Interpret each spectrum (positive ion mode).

{"spectrum_id": 1, "prec_mz": 606.4767, "mzs": [81.0697, 95.0853, 109.1007, 124.0068, 135.1174, 250.2536, 252.2682, 332.2273, 334.2422, 352.2527, 586.4504, 588.4645, 606.4766], "intensities": [11, 15, 11, 51, 3, 36, 17, 19, 100, 36, 22, 26, 81], "label": ["C6H9+", "C7H11+", "C8H13+", "C2H6NO3S+", "", "C17H32N+", "C17H34N+", "", "", "C17H38NO4S+", "", "C33H66NO5S+ (H2O lost)", "C33H68NO6S+ (precursor)"]}
-> Ion C33H68NO6S+, likely [M+H]+ of C33H67NO6S; structure open. Class: Fatty Acyls. Eluted at 14.0 min.
Chance of each structure for C33H67NO6S [M+H]+: CC(C)CCCCCCCCCCCC(O)C(=O)NC(CS(=O)(=O)O)C(O)CCCCCCCCCCCC(C)C (in silico) 0.07; CCCCCCCCCCCCCCC(O)C(=O)NC(CS(=O)(=O)O)C(O)CCCCCCCCCCCCCC 0.04; none of these 0.89

{"spectrum_id": 2, "prec_mz": 455.3475, "mzs": [81.0700, 84.0445, 101.0713, 130.0505, 147.0773, 455.3503], "intensities": [4, 40, 7, 100, 30, 31], "label": ["", "C4H6NO+", "C4H9N2O+", "C5H8NO3+", "", "C25H47N2O5+ (precursor)"]}
-> Ion formula C25H47N2O5+; adduct and structure open. Class: Carboxylic acids and derivatives. This scan alone may not settle the call. Eluted at 14.0 min.

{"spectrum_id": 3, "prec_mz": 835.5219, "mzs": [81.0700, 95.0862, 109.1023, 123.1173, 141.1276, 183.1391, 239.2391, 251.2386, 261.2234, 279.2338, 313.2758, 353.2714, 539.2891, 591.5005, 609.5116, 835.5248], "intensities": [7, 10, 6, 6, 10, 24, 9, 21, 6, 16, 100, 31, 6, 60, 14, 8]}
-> Small ions: 141.1276 C9H17O+, 123.1173 C9H15+, 95.0862 C7H11+, 81.0700 C6H9+. Eluted at 14.0 min.

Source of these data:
Source: Dichothrix
MS platform: impact II
Preparation in this study: Organic extracts (MeOH; BuOH and EtOAc fractions of Dichothrix) analyzed by LC-MS/MS on a Bruker impact II.
Sample metadata: extract: butanol
Project: Sea Urchin Feeding studies
